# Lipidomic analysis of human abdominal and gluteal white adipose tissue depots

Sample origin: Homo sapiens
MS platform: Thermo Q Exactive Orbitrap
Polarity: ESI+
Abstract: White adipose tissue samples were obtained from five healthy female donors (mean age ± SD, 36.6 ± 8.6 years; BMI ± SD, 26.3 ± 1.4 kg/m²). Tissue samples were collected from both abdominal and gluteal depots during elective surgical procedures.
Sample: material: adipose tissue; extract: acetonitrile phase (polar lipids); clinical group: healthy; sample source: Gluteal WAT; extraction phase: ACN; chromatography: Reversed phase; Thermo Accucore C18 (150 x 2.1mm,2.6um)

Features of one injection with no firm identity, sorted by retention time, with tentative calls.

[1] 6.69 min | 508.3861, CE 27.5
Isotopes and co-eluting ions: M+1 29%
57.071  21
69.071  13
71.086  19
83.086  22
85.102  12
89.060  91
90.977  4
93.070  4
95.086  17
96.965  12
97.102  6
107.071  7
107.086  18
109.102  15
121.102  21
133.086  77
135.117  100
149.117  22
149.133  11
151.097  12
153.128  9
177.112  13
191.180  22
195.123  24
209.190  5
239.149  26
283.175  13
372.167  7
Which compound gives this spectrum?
C26H54NO8+; most likely C26H50O8 as [M+NH4]+. No structure assigned.
Assigned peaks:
- 57.071 C4H9+
- 69.071 C5H9+
- 71.086 C5H11+
- 83.086 C6H11+
- 85.102 C6H13+
- 89.060 C4H9O2+
- 93.070 C7H9+
- 95.086 C7H11+
- 97.102 C7H13+
- 107.071 C4H11O3+
- 107.086 C8H11+
- 109.102 C8H13+
- 121.102 C9H13+
- 133.086 C6H13O3+
- 135.117 C10H15+
- 149.117 C7H17O3+
- 149.133 C11H17+
- 151.097 C6H15O4+
- 153.128 C10H17O+
- 177.112 C8H17O4+
- 191.180 C14H23+
- 195.123 C8H19O5+
- 209.190 C14H25O+
- 239.149 C10H23O6+
- 283.175 C12H27O7+

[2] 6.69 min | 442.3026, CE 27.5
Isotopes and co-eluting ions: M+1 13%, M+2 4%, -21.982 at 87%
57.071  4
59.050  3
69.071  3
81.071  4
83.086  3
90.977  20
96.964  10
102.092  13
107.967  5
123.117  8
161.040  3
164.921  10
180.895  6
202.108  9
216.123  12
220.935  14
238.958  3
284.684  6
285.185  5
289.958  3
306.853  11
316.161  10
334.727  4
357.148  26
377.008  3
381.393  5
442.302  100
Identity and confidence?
The ion is C26H42NaO4+. The selected precursor is its M+1 isotope peak.

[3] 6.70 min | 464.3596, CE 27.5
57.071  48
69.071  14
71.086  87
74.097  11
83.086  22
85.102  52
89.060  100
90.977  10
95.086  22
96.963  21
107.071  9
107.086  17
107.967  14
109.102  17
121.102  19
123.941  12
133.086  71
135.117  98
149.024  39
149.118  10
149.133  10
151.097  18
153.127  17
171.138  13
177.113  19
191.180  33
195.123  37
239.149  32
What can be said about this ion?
Ion formula probably C24H50NO7+. This spectrum alone may not be enough to confirm it. The spectrum may be mixed.
Assigned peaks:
- 57.071 C4H9+
- 69.071 C5H9+
- 71.086 C5H11+
- 83.086 C6H11+
- 85.102 C6H13+
- 95.086 C7H11+
- 107.071 C4H11O3+
- 107.086 C8H11+
- 109.102 C8H13+
- 121.102 C9H13+
- 135.117 C10H15+
- 149.024 C8H5O3+
- 149.118 C7H17O3+
- 149.133 C11H17+
- 151.097 C6H15O4+
- 153.127 C10H17O+
- 171.138 C10H19O2+
- 191.180 C14H23+
- 195.123 C8H19O5+
- 239.149 C10H23O6+
Ranked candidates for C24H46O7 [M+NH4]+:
- 0.48 Tetraethylene glycol di(2-ethylhexanoate), CCCCC(CC)C(=O)OCCOCCOCCOCCOC(=O)C(CC)CCCC
- 0.03 2-[2-[2-(2-octanoyloxyethoxy)ethoxy]ethoxy]ethyl octanoate, CCCCCCCC(=O)OCCOCCOCCOCCOC(=O)CCCCCCC
- 0.49 none of these
